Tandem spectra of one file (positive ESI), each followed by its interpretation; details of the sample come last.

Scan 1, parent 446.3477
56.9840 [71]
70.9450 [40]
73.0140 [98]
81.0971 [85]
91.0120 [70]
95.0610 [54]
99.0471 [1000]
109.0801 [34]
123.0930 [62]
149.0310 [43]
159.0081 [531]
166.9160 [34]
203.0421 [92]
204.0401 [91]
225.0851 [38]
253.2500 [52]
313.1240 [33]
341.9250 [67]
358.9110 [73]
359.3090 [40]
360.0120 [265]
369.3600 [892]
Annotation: The ion is C24H48NO6+. A better scan would help confirm this. Retention 1175 s.

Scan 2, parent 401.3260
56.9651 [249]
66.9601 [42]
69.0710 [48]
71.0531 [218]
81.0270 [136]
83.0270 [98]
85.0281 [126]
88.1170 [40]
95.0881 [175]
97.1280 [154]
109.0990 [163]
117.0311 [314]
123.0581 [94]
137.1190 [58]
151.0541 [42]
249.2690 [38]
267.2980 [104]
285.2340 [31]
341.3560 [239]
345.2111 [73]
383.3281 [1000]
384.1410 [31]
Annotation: The ion is C23H45O5+. A better scan would help confirm this. Much of the strong signal is not assigned to this ion. Retention 1173 s.

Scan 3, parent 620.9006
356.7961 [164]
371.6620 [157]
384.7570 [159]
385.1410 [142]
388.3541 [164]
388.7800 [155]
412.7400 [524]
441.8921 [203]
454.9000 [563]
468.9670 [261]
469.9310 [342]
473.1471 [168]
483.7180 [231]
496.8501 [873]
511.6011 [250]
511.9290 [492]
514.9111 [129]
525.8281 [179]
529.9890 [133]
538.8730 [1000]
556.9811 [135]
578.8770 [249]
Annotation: Reads as inorganic or metal-containing ion. (p = 0.65). Retention 1173 s.

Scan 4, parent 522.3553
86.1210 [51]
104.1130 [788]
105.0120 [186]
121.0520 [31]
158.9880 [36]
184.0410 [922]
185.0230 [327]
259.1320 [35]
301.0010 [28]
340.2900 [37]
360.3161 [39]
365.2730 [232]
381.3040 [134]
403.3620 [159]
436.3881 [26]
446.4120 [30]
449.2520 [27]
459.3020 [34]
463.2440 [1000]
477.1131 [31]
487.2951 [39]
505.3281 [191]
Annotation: Ion formula probably C26H53NO7P+. A better scan would help confirm this. Much of the strong signal is not assigned to this ion. Retention 1175 s.

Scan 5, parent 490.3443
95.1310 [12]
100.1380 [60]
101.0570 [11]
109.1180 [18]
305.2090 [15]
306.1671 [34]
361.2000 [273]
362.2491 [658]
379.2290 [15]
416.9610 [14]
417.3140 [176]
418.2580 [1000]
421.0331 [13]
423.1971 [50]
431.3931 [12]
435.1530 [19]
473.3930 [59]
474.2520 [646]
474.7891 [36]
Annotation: Ion formula probably C29H49NO3P+. A better scan would help confirm this. Much of the strong signal is not assigned to this ion. Retention 1175 s.

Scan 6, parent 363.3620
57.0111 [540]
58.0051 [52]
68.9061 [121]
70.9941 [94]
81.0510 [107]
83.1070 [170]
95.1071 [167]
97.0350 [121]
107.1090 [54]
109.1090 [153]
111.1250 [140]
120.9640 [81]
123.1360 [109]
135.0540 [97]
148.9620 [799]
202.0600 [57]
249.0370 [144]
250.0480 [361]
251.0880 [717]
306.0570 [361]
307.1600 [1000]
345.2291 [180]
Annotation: Ion formula probably C25H47O+. Another ion of the same compound would help confirm this. Much of the strong signal is not assigned to this ion. Retention 1173 s.

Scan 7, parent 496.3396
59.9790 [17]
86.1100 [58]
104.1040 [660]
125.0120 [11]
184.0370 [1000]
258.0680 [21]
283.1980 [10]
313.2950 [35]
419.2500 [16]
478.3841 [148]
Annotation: The ion is C24H51NO7P+. A better scan would help confirm this. (p = 0.94). Retention 1174 s.
Peaks:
  m/z 184.0370 C4H11NO5P+

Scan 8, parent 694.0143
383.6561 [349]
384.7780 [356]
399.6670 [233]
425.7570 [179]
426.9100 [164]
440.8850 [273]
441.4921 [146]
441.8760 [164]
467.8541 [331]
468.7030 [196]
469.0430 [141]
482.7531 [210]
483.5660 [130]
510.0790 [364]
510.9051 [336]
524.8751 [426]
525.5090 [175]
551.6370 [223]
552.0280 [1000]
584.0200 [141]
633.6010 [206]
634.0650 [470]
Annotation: Reads as inorganic or metal-containing ion. (p = 0.65). Retention 1173 s.

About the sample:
Organism or sample type: Homo sapiens
Instrument: Orbitrap Eclipse
Study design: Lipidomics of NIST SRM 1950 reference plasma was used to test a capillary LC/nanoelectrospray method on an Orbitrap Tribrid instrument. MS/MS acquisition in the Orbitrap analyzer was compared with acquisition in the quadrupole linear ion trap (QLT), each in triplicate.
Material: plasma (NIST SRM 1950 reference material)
Method: MS/MS in quadrupole linear ion trap
Data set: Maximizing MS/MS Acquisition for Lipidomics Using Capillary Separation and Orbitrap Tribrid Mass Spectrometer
